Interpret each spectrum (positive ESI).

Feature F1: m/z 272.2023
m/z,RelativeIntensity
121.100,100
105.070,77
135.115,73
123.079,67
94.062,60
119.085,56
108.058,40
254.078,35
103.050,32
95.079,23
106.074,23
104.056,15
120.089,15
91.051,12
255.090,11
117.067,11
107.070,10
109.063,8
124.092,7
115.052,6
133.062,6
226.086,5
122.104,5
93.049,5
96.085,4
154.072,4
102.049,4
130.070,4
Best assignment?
Formula candidates: C18H26NO+ 0.80. Top candidate: [M+H]+ of C18H25NO. Under C18H26NO+: main product ions: 135.115 C10H15+, 123.079 C8H11O+, 121.100 C9H13+, 119.085 C9H11+, 105.070 C8H9+. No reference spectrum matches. It comes off at 553 s.

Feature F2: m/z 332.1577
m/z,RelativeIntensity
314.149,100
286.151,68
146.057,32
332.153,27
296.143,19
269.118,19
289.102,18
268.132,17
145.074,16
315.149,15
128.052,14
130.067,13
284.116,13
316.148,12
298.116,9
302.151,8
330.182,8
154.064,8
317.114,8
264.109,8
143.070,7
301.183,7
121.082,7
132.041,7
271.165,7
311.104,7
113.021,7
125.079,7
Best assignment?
Mass differences fit CH2O2 to 286.151. Formula: undetermined. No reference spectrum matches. It comes off at 562 s.

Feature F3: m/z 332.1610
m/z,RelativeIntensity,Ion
314.148,100,C17H20N3O3+ (loss of H2O)
286.155,51,C16H20N3O2+ (loss of CH2O2)
128.048,33,C9H6N+
146.058,30,C9H8NO+ (loss of C8H14N2O3)
269.128,29,C16H17N2O2+ (loss of CH5NO2)
296.142,15,
268.145,14,C16H18N3O+ (loss of CH2O2 + H2O)
315.149,12,
330.143,10,
301.114,10,
258.150,9,
287.157,8,
132.041,8,
297.142,8,
316.118,6,
120.040,6,
118.065,6,C8H8N+
130.061,6,C4H8N3O2+
104.042,6,
145.074,6,
284.121,5,
91.056,5,
129.048,5,
288.167,5,C16H22N3O2+ (loss of CO2)
103.054,4,C8H7+
250.095,4,C15H12N3O+ (loss of C2H10O3)
177.054,4,C10H9O3+ (loss of C7H13N3O)
285.151,4,
Which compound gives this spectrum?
Ion formula probably C17H22N3O4+. It comes off at 564 s.

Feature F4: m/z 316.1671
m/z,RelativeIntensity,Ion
298.152,100,C17H20N3O2+ (loss of H2O)
316.163,32,precursor
270.162,30,
130.064,27,C9H8N+ (loss of C8H14N2O3)
299.156,22,
288.168,17,C16H22N3O2+ (loss of CO)
271.116,12,
132.044,10,C8H6NO+ (loss of C9H16N2O2)
146.059,9,C9H8NO+ (loss of C8H14N2O2)
99.052,7,
103.052,5,
131.062,5,
115.051,5,
108.051,5,
114.042,5,
96.076,5,
289.169,5,
Best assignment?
C17H22N3O3+; most likely C17H21N3O3 as [M+H]+. No structure assigned. It comes off at 567 s.
Candidates for C17H21N3O3 [M+H]+, with the chance of each: 0.09 CC(C)CC1NC(=O)C2CC3(O)c4ccccc4NC3N2C1=O; 0.07 CC(C)CC1NC(=O)C(Cc2cn(O)c3ccccc23)NC1=O; 0.04 CC(C)CC1NC(=O)C(C(O)c2c[nH]c3ccccc23)NC1=O; 0.80 none of these

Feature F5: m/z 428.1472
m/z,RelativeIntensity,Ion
392.123,100,C21H18N3O5+ (loss of 2 H2O)
282.125,98,
410.135,71,C21H20N3O6+ (loss of H2O)
300.134,29,C16H18N3O3+ (loss of C5H4O4)
411.136,24,
364.134,22,
393.132,21,
426.182,20,
140.140,16,
380.217,15,
382.133,14,
130.059,13,C4H8N3O2+
336.130,13,
283.113,11,
113.069,10,
362.102,9,
114.097,9,
301.126,9,
125.059,9,C7H9O2+
295.078,8,C14H15O7+ (loss of C7H7N3)
98.098,8,
361.189,8,
274.071,8,C14H12NO5+ (loss of C7H10N2O2)
317.123,8,
273.117,8,
310.129,7,
409.110,7,
103.062,7,
What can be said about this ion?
Ion formula probably C21H22N3O7+. It comes off at 568 s.

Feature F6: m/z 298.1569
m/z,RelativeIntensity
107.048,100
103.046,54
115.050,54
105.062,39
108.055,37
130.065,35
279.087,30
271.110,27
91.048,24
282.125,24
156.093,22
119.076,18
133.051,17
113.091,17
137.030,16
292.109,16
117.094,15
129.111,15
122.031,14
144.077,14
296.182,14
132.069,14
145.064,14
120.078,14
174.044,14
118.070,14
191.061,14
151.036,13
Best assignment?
Ion formula probably C17H20N3O2+. It comes off at 569 s.

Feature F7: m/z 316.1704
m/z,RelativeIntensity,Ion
298.156,100,C17H20N3O2+ (loss of H2O)
316.167,43,precursor
299.160,22,
271.104,16,C15H15N2O3+ (loss of C2H7N)
118.063,16,C8H8N+ (loss of C9H14N2O3)
130.064,13,C9H8N+ (loss of C8H14N2O3)
98.056,11,
314.135,11,
288.159,10,
132.039,10,C3H6N3O3+ (loss of C14H16)
146.060,9,C9H8NO+ (loss of C8H14N2O2)
103.054,9,C8H7+
104.048,9,C7H6N+
281.116,8,
109.054,8,
300.150,8,
115.076,7,
273.164,7,
297.161,7,
106.065,7,C7H8N+
120.072,6,
268.168,6,
286.160,6,
170.096,6,C12H12N+ (loss of C5H10N2O3)
270.172,6,
133.055,5,
158.094,5,C11H12N+ (loss of C6H10N2O3)
282.075,5,
Which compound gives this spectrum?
C17H22N3O3+; most likely C17H21N3O3 as [M+H]+. No structure assigned. A better scan would help confirm this. It comes off at 572 s.
Candidates for C17H21N3O3 [M+H]+, with the chance of each: 0.13 CC(C)CC1NC(=O)C2CC3(O)c4ccccc4NC3N2C1=O; 0.05 CC(C)CC1NC(=O)C(Cc2cn(O)c3ccccc23)NC1=O; 0.03 CC(C)CC1NC(=O)C(C(O)c2c[nH]c3ccccc23)NC1=O; 0.79 none of these

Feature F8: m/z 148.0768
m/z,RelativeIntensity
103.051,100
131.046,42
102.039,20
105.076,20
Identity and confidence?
The ion is C9H10NO+. Much of the strong signal is not assigned to this ion. It comes off at 576 s.

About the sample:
Acquired on: micrOTOF-Q II
Preparation in this study: Cultivation in A1 liquid medium, ethyl acetate extraction, LC-MS on micrOTOF-Q II.
This injection: method: micrOTOF-Q II; extract: ethyl acetate; run type: medium control; medium: A1 liquid medium; material: bacterial culture extract
Data set: Marine Bacteria from Sao / Brazil
